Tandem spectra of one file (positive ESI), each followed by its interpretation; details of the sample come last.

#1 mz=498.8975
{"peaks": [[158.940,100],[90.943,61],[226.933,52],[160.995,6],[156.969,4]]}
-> Likely inorganic or metal-containing ion. Estimated probability 0.80. Elutes at 656 s.

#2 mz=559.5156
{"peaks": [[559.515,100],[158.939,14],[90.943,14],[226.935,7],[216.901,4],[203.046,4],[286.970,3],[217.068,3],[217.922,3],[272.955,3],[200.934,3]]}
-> Likely inorganic or metal-containing ion. Estimated probability 0.80. Elutes at 657 s.

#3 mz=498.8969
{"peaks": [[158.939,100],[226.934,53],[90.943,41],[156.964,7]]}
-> Likely inorganic or metal-containing ion. Estimated probability 0.80. Elutes at 657 s.

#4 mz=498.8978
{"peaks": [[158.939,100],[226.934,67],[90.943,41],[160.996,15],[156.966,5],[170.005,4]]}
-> Likely inorganic or metal-containing ion. Estimated probability 0.80. Elutes at 659 s.

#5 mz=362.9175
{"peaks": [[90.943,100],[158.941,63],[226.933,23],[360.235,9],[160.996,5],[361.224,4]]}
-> Likely inorganic or metal-containing ion. Estimated probability 0.80. Elutes at 661 s.

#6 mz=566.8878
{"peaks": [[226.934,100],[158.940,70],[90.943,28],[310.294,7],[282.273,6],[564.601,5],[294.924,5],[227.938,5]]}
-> Likely inorganic or metal-containing ion. Estimated probability 0.80. Elutes at 661 s.

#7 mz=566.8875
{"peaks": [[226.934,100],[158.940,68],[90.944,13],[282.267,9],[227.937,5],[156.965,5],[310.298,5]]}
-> Likely inorganic or metal-containing ion. Estimated probability 0.80. Elutes at 663 s.

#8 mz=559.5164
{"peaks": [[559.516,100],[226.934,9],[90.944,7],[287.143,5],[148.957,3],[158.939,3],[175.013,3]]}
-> Likely inorganic or metal-containing ion. Estimated probability 0.80. Elutes at 663 s.

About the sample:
Organism or sample type: Cyanobacteria
Acquired on: maXis
Study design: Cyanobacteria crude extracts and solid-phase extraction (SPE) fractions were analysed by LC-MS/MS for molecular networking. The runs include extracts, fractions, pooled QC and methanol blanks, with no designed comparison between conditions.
Method: C18 reversed phase, ESI, maXis Q-TOF
Dataset: Cyanobacteria extracts and fractions - LC-MSMS
Keywords: Cyanobacteria
Accession: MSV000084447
